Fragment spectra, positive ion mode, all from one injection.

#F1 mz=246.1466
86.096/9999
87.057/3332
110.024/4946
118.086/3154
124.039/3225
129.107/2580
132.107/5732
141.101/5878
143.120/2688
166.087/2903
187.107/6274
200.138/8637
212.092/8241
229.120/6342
Ion C10H20N3O4+, likely [M+H]+ of C10H19N3O4; structure open. It comes off at 67 s.

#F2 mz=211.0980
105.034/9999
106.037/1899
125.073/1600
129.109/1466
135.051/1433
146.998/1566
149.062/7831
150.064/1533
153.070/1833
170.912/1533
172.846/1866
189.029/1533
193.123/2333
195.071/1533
Unassigned. It comes off at 51 s.

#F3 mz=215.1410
84.082/824 C5H10N+ loss of C5H9NO3
86.098/305
105.035/298
116.025/305
116.072/9999 C5H10NO2+ loss of C5H9NO
117.074/702
118.088/740 C5H12NO2+ loss of C5H7NO
120.080/511
143.124/412
163.073/336
169.059/465
174.992/481
180.106/397
215.142/2197 C10H19N2O3+ (precursor)
Ion C10H19N2O3+, likely [M+H]+ of C10H18N2O3; structure open. This scan alone may not settle the call. It comes off at 66 s.

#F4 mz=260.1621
83.063/2189
84.046/6284
86.097/4587 C5H12N+ loss of C6H10N2O4
120.090/1294
129.062/1976
145.123/965 C8H17O2+ loss of C3H5N3O2
146.047/1200
157.133/1999
158.139/1529
171.029/1035
197.131/9999 C10H17N2O2+ loss of CH5NO2
233.054/1388
242.151/9247 C11H20N3O3+ loss of H2O
243.141/3247
Ion C11H22N3O4+, likely [M+H]+ of C11H21N3O4; structure open. It comes off at 69 s.

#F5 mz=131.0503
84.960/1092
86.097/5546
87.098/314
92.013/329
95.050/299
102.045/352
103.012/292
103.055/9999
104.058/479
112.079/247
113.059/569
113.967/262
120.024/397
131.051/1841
Neutral losses: CO to 103.055. By mass alone: 103.055 C8H7+. It comes off at 62 s.

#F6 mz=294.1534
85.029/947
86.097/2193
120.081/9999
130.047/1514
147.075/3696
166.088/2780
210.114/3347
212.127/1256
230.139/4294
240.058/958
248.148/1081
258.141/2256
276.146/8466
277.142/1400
Neutral losses: CH2O2 to 248.148, CH2O2 + H2O to 230.139. By mass alone: 86.097 C5H12N+, 85.029 C4H5O2+. Often a marker: 86.097 (leucine or isoleucine immonium); isomers are possible. It comes off at 64 s.

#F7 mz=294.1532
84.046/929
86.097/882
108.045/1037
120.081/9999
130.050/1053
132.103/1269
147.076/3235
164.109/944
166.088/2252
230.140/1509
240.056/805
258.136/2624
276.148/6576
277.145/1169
By mass alone: 164.109 C10H14NO+, 132.103 C6H14NO2+, 120.081 C8H10N+, 86.097 C5H12N+, 84.046 C4H6NO+. Often a marker: 120.081 (phenylalanine immonium); isomers are possible. It comes off at 65 s.

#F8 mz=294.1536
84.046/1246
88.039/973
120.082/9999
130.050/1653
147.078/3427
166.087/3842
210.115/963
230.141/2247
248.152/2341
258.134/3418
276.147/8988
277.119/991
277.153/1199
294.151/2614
Neutral losses: 2 H2O to 258.134. By mass alone: 120.082 C8H10N+, 88.039 C3H6NO2+, 84.046 C4H6NO+. Often a marker: 120.082 (phenylalanine immonium); isomers are possible. It comes off at 67 s.

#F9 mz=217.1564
84.960/320
86.098/500 C5H12N+ loss of C5H9NO3
116.070/608
117.076/562
118.087/2822 C5H12NO2+ loss of C5H9NO
120.081/299 C8H10N+ loss of C2H11NO3
128.987/284
145.066/270
171.103/216 C9H15O3+ loss of CH6N2
171.150/2247 C9H19N2O+ loss of CH2O2
172.157/241
199.146/295 C10H19N2O2+ loss of H2O
204.132/356
217.156/9999 C10H21N2O3+ (precursor)
Ion C10H21N2O3+, likely [M+H]+ of C10H20N2O3; structure open. It comes off at 49 s.

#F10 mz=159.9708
84.960/2585
89.941/1000
96.970/1195
97.970/9999 C3NOS+ loss of CH2O3
99.046/1195
113.965/5854 C3NO2S+ loss of CH2O2
114.965/1317
131.976/5537 C3H2NO3S+ loss of CO
141.960/6025 C4NO3S+ loss of H2O
142.086/1171
144.082/1317
144.102/1854
145.083/1293
159.972/6000 C4H2NO4S+ (precursor)
Best ion formula, uncertain: C4H2NO4S+. It comes off at 50 s.

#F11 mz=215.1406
109.005/583
116.072/9999 C5H10NO2+ loss of C5H9NO
117.076/680
118.086/2430 C5H12NO2+ loss of C5H7NO
128.952/522
130.070/486
166.092/559
171.149/1628
173.881/522
183.026/680
193.008/559
204.976/486
206.072/608
215.142/4240 C10H19N2O3+ (precursor)
Best ion formula, uncertain: C10H19N2O3+. It comes off at 66 s.

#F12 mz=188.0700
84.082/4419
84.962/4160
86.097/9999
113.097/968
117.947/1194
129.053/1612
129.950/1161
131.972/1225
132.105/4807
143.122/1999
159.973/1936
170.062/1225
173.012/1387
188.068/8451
Best ion formula, uncertain: C9H11NNaO2+. This ion alone may not settle the call. Much of the strong signal is not assigned to this ion. It comes off at 67 s.

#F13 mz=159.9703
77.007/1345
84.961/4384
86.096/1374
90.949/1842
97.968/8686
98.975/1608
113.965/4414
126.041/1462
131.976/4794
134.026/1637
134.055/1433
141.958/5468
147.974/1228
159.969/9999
Neutral losses: CO to 131.976, CH2O2 to 113.965. It comes off at 56 s.

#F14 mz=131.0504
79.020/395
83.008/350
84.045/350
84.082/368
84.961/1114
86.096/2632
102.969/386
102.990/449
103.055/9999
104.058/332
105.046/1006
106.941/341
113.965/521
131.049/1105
Neutral losses: CO to 103.055. By mass alone: 103.055 C8H7+. It comes off at 61 s.

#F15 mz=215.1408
84.080/347
84.960/262
101.107/325
110.074/325
113.099/297
116.072/9999 C5H10NO2+ loss of C5H9NO
117.079/573
118.085/325
156.078/290
171.149/509
172.996/354
186.028/255
186.984/247
215.140/4951 C10H19N2O3+ (precursor)
Ion C10H19N2O3+, likely [M+H]+ of C10H18N2O3; structure open. This scan alone may not settle the call. It comes off at 67 s.

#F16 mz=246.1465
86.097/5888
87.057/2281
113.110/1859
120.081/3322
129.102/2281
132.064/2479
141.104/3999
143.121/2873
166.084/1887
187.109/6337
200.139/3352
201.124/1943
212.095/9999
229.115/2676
Best ion formula, uncertain: C10H20N3O4+. It comes off at 68 s.

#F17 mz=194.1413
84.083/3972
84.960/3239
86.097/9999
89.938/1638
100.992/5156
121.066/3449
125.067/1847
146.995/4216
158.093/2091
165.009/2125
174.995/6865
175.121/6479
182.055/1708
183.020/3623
Best ion formula, uncertain: C9H16N5+. The call may need more than this one scan. Much of the strong signal is not assigned to this ion. It comes off at 50 s.

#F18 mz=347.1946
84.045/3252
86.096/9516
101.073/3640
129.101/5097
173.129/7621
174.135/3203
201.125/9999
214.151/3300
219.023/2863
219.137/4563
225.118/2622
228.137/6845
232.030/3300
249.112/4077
By mass alone: 101.073 C4H9N2O+, 86.096 C5H12N+, 84.045 C4H6NO+. Often a marker: 86.096 (leucine or isoleucine immonium), 84.045 (glutamate or glutamine fragment); isomers are possible. It comes off at 54 s.

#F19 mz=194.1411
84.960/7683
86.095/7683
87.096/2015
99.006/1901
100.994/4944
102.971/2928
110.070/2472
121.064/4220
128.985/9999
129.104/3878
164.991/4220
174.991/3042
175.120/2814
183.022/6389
By mass alone: 129.104 C6H13N2O+. It comes off at 51 s.

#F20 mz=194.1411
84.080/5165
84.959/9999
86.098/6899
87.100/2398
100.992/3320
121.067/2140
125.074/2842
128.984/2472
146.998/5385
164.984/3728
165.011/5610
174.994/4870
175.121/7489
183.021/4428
By mass alone: 86.098 C5H12N+. Often a marker: 86.098 (leucine or isoleucine immonium); isomers are possible. It comes off at 50 s.

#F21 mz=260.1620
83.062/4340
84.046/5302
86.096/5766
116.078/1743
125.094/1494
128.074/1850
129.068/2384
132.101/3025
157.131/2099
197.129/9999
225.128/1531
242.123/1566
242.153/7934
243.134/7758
Ion C11H22N3O4+, likely [M+H]+ of C11H21N3O4; structure open. It comes off at 68 s.

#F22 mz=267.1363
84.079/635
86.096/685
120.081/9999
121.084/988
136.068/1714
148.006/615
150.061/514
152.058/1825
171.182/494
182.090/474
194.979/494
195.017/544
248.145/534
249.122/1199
Formula candidates: C13H19N2O4+, score 0.22. It comes off at 60 s.

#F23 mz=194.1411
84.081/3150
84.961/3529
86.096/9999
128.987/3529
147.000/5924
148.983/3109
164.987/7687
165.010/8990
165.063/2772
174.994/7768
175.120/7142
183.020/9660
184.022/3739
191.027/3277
By mass alone: 86.096 C5H12N+. Often a marker: 86.096 (leucine or isoleucine immonium); isomers are possible. It comes off at 52 s.

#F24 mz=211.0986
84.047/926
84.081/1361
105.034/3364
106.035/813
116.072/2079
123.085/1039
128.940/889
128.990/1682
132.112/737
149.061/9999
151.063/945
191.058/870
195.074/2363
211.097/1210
By mass alone: 116.072 C5H10NO2+, 84.081 C5H10N+. It comes off at 51 s.

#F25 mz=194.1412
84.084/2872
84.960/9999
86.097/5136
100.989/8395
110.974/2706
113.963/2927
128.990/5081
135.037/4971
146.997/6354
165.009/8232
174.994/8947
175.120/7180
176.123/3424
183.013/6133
By mass alone: 86.097 C5H12N+. Often a marker: 86.097 (leucine or isoleucine immonium); isomers are possible. It comes off at 54 s.

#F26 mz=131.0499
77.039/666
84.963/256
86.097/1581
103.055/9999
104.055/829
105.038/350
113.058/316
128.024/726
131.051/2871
Neutral losses: CO to 103.055. By mass alone: 103.055 C8H7+, 77.039 C6H5+. It comes off at 60 s.

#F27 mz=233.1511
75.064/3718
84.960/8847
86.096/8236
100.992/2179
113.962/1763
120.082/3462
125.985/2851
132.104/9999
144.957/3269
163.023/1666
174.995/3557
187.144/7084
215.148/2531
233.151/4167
Ion C10H21N2O4+, likely [M+H]+ of C10H20N2O4; structure open. It comes off at 69 s.

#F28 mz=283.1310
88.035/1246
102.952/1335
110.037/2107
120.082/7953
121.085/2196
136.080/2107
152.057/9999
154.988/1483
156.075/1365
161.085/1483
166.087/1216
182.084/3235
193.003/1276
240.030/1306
By mass alone: 120.082 C8H10N+. Often a marker: 120.082 (phenylalanine immonium); isomers are possible. It comes off at 64 s.

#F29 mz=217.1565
84.044/281
86.095/284
100.990/221
116.070/423
117.076/274
118.088/3830 C5H12NO2+ loss of C5H9NO
171.151/2101 C9H19N2O+ loss of CH2O2
172.152/423
183.021/323
189.160/249
191.021/174
193.005/228
199.143/356
217.157/9999 C10H21N2O3+ (precursor)
Ion C10H21N2O3+, likely [M+H]+ of C10H20N2O3; structure open. This scan alone may not settle the call. It comes off at 50 s.

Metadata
Organism: Homo sapiens
Acquired on: maXis
Preparation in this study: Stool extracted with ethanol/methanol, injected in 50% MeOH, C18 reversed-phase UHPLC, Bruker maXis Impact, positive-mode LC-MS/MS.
Run details: material: stool; clinical group: rotavirus vaccine responder; recent antibiotic use: <1 month; extract: ethanol extraction
Title: CMI - UVA Fecal Metabolomics 10.11.2018
